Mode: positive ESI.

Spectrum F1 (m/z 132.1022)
86.097 100.0 C5H12N+ loss of CH2O2, 103.054 19.6, 104.059 3.3, 106.028 4.2, 106.940 5.3,
113.962 3.1, 117.059 4.3, 117.935 5.0, 132.103 15.2 C6H14NO2+ (precursor)
Assignment: [M+H]+ of C6H13NO2; a weak lead is Leucine, CC(C)CC(N)C(=O)O or something close to it. Confidence 0.58. Observed at 0.9 min.
Structure candidates for C6H13NO2 [M+H]+, most likely first: Leucine, CC(C)CC(N)C(=O)O, p=0.58; something else, p=0.42

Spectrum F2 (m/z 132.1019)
84.965 5.0, 86.096 100.0 C5H12N+ loss of CH2O2, 103.051 5.7, 104.057 4.7, 105.005 3.8,
113.967 6.4, 115.958 2.8, 132.101 32.1 C6H14NO2+ (precursor)
Assignment: [M+H]+ of C6H13NO2; a weak lead is Leucine, CC(C)CC(N)C(=O)O or something close to it. Confidence 0.60. Observed at 0.9 min.
Structure candidates for C6H13NO2 [M+H]+, most likely first: Leucine, CC(C)CC(N)C(=O)O, p=0.60; Isoleucine, CCC(C)C(N)C(=O)O, p=0.07; something else, p=0.33

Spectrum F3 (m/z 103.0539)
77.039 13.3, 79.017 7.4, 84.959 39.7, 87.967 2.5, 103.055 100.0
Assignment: Ion formula probably C8H7+. This scan alone may not settle the call. Observed at 0.9 min.

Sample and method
Sample origin: Homo sapiens
Instrument: maXis 4G
Preparation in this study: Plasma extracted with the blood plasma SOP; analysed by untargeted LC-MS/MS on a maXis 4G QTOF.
Material: blood plasma
Clinical group: healthy
Study: Nobel twin study blood plasma
